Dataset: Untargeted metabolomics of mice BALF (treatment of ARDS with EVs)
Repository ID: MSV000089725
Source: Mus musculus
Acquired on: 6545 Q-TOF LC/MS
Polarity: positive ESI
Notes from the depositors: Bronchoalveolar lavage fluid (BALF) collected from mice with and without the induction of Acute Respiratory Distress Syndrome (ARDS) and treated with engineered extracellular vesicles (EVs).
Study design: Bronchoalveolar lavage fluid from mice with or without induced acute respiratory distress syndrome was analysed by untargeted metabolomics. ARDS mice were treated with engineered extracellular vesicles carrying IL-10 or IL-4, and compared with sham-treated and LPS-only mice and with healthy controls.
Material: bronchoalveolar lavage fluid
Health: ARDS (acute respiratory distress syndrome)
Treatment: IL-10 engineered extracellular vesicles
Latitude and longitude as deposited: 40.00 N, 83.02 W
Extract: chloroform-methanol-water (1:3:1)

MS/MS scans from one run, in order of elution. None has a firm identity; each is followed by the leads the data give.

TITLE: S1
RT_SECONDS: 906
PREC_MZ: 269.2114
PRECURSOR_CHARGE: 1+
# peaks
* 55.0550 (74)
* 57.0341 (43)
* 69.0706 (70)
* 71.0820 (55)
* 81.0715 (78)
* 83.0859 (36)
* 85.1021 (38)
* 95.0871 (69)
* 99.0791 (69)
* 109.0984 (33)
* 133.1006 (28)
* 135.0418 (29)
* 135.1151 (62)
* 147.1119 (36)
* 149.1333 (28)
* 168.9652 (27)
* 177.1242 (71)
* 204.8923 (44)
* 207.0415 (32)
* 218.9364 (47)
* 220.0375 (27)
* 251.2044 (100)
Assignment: Ion formula C16H29O3+; adduct and structure open. Some main peaks are unassigned, so the spectrum may be mixed.

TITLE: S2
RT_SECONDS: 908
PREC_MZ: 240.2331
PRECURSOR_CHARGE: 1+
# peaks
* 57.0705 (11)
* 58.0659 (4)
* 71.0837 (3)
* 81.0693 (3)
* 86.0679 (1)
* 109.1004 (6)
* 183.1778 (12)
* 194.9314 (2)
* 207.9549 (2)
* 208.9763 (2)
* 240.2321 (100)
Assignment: Best ion formula, uncertain: C15H30NO+. This scan alone may not settle the call.
Peak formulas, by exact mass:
- 57.0705 C4H9+
- 58.0659 C3H8N+
- 81.0693 C6H9+
- 109.1004 C8H13+
- 240.2321 precursor

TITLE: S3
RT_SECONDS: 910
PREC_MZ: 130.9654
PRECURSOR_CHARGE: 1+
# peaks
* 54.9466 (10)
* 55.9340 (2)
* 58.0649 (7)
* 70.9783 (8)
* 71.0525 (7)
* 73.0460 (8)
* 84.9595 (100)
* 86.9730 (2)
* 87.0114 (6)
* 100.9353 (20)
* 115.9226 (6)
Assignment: Reads as inorganic or metal-containing ion.

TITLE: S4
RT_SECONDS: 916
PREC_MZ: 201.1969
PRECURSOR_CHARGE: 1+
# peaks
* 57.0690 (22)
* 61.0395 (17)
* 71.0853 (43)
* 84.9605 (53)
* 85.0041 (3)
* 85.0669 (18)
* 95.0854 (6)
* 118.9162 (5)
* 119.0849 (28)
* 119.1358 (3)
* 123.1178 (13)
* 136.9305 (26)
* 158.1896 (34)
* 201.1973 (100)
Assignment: Best ion formula, uncertain: C11H25N2O+.
Ranked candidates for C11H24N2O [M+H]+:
- decylurea, CCCCCCCCCCNC(N)=O 0.44
- something else 0.56
Peak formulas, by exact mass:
- 57.0690 C4H9+
- 71.0853 C5H11+
- 95.0854 C7H11+
- 123.1178 C9H15+ loss of C2H10N2O
- 158.1896 C10H24N+ loss of HNCO
- 201.1973 precursor

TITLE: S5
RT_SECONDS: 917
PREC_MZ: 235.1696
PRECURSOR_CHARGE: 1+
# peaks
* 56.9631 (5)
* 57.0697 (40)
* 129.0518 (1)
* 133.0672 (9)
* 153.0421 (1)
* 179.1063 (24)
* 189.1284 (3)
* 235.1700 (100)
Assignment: [M+H]+ of C15H22O2, probably 3,5-Ditert-butyl-4-hydroxybenzaldehyde, CC(C)(C)c1cc(C=O)cc(C(C)(C)C)c1O.
Ranked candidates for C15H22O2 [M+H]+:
- 3,5-Ditert-butyl-4-hydroxybenzaldehyde, CC(C)(C)c1cc(C=O)cc(C(C)(C)C)c1O 0.85
- 3,5-Di-tert-butylsalicylaldehyde, CC(C)(C)c1cc(C=O)c(O)c(C(C)(C)C)c1 0.06
- something else 0.09
Peak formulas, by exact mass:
- 57.0697 C4H9+ (*C(C)(C)C)
- 179.1063 C11H15O2+ (*c1cc(C=O)cc(C(C)(C)C)c1O)
- 189.1284 C13H17O+ loss of C2H6O
- 235.1700 precursor

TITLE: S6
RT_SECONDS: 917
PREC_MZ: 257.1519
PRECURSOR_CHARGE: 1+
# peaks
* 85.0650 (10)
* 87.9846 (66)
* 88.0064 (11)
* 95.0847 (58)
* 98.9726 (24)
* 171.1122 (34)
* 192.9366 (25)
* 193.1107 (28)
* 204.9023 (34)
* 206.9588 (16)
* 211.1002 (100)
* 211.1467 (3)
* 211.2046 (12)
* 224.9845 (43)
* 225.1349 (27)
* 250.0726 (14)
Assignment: Ion formula C15H22NaO2+; adduct and structure open. Another ion of the same compound would help confirm this. Some main peaks are unassigned, so the spectrum may be mixed.

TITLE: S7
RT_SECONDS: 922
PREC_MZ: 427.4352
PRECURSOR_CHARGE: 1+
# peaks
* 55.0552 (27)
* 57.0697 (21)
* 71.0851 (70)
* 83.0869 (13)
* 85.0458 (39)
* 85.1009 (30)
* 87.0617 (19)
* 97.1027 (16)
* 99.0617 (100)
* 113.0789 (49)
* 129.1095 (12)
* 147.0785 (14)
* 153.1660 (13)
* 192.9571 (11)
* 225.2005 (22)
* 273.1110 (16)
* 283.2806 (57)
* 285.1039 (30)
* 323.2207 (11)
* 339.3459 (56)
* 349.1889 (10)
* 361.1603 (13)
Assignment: No confident match or formula.

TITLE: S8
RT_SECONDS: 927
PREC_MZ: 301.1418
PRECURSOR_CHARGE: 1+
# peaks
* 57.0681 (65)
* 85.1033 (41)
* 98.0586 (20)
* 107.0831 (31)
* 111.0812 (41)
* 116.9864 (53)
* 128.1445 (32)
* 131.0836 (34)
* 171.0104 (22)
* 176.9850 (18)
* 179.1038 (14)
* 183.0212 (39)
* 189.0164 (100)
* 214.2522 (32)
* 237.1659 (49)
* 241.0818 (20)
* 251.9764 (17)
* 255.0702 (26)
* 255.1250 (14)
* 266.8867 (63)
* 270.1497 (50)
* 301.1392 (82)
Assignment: [M+Na]+ of C16H22O4; a weak lead is MEHP, CCCCC(CC)COC(=O)c1ccccc1C(=O)O or something close to it. Some main peaks are unassigned, so the spectrum may be mixed.
